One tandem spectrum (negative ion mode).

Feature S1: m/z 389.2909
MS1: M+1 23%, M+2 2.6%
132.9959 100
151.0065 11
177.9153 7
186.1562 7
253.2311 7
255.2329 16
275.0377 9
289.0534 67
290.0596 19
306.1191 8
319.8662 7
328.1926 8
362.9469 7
Best ion formula, uncertain: C21H41O6-. tR 0.9 min. CE 35.

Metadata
Organism: Homo sapiens
Mass spectrometer: Thermo Orbitrap Fusion Lumos Tribrid
Material: pre-infusion CD19 CAR-T cells
Clinical group: leukemia
Method: HILIC negative mode
Sample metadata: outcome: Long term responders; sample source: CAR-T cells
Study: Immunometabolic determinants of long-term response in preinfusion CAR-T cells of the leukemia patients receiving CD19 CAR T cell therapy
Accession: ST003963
